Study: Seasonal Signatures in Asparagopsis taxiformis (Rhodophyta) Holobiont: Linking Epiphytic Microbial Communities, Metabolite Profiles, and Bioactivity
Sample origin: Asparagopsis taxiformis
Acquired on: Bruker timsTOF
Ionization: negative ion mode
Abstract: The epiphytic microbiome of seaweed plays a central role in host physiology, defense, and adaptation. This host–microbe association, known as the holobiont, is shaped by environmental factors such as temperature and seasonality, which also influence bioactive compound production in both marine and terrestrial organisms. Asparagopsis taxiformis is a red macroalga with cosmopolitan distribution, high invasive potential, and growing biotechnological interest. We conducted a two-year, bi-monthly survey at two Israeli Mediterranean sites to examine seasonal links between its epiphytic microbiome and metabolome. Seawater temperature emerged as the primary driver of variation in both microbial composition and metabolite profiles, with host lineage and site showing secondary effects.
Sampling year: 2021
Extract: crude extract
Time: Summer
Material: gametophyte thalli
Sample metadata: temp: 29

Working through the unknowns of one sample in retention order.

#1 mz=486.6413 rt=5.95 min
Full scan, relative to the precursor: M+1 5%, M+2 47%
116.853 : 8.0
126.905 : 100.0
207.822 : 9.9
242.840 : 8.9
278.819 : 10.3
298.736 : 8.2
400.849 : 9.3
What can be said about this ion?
Reads as inorganic or metal-containing ion. Estimated probability 0.80.

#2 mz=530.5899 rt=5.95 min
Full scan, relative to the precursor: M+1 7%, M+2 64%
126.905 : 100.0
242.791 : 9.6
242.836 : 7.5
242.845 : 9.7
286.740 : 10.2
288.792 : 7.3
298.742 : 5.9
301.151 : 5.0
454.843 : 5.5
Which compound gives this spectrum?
Reads as inorganic or metal-containing ion. Estimated probability 0.80.

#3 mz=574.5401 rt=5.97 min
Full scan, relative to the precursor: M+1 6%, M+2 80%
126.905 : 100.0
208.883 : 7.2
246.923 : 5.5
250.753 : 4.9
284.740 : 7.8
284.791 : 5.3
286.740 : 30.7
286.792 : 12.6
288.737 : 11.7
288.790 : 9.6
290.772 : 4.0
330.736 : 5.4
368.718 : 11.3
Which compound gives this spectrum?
Reads as inorganic or metal-containing ion. Estimated probability 0.80.

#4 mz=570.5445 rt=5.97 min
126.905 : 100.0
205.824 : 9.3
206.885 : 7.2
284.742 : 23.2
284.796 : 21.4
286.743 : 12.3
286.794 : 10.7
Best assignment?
Reads as inorganic or metal-containing ion. Estimated probability 0.80.

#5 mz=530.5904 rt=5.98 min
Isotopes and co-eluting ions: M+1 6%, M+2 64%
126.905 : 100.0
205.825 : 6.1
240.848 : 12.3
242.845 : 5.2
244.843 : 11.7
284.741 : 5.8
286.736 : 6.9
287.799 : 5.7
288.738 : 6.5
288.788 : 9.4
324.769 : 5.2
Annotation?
Reads as inorganic or metal-containing ion. Estimated probability 0.80.

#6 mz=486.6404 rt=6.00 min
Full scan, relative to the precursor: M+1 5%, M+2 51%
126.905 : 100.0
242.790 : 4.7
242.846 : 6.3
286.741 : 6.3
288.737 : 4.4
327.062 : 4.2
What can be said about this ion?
Reads as inorganic or metal-containing ion. Estimated probability 0.80.

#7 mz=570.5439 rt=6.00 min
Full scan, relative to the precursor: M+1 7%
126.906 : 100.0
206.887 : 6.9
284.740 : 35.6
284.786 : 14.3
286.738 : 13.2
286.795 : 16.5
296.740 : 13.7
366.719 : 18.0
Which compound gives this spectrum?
Reads as inorganic or metal-containing ion. Estimated probability 0.80.

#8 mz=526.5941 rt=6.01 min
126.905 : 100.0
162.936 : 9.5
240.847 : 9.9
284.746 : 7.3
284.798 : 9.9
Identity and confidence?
Reads as inorganic or metal-containing ion. This scan alone may not settle the call. Estimated probability 0.78.

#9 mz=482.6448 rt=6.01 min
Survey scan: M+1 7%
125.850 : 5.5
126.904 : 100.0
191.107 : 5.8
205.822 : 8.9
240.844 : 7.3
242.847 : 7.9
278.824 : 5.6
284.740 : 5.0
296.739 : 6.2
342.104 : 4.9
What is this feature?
Reads as inorganic or metal-containing ion. Estimated probability 0.80.

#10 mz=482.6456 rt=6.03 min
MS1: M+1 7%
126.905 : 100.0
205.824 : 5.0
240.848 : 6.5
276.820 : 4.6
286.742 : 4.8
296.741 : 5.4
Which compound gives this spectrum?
Reads as inorganic or metal-containing ion. Estimated probability 0.80.

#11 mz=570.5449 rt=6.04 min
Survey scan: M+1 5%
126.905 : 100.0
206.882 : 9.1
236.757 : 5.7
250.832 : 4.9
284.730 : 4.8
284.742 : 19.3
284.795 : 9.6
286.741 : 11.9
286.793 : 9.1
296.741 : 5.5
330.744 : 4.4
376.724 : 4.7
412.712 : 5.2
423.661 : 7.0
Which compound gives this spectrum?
Reads as inorganic or metal-containing ion. Estimated probability 0.80.

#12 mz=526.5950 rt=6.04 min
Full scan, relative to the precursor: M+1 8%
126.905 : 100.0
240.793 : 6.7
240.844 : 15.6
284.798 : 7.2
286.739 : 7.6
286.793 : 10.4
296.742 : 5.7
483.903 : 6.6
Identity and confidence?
Reads as inorganic or metal-containing ion. Estimated probability 0.80.

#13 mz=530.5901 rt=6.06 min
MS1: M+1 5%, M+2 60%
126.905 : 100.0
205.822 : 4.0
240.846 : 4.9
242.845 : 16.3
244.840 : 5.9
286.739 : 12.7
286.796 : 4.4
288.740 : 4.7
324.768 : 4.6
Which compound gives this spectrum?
Reads as inorganic or metal-containing ion. Estimated probability 0.80.

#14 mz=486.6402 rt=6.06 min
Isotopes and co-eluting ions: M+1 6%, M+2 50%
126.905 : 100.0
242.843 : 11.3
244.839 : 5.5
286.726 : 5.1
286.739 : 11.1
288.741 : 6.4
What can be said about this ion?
Reads as inorganic or metal-containing ion. Estimated probability 0.80.

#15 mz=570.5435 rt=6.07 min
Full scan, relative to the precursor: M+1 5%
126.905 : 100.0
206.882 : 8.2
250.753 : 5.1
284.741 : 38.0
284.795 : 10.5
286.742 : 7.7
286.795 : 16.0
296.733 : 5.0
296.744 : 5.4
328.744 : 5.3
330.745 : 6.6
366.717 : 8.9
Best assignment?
Reads as inorganic or metal-containing ion. Estimated probability 0.80.

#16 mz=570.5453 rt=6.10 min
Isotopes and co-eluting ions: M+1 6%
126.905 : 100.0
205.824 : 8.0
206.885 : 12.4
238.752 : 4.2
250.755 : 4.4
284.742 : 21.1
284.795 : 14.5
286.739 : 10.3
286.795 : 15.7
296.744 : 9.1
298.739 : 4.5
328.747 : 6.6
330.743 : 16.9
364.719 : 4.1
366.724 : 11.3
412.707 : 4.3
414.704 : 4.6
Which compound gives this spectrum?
Reads as inorganic or metal-containing ion. Estimated probability 0.80.

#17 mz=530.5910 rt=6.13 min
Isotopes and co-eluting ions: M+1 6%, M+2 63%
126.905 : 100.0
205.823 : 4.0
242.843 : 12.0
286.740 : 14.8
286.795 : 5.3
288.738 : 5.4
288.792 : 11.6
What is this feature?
Reads as inorganic or metal-containing ion. Estimated probability 0.80.

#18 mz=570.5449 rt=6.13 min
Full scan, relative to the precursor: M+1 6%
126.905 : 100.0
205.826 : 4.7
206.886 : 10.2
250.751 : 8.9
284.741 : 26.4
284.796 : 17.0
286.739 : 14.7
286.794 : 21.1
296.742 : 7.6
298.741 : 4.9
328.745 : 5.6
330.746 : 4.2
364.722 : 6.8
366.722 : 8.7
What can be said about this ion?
Reads as inorganic or metal-containing ion. Estimated probability 0.80.

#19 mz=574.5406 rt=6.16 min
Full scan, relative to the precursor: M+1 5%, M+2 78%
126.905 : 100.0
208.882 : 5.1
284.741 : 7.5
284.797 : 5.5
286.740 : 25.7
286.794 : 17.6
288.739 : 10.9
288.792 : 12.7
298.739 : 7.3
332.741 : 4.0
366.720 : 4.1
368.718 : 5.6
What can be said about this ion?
Reads as inorganic or metal-containing ion. Estimated probability 0.80.
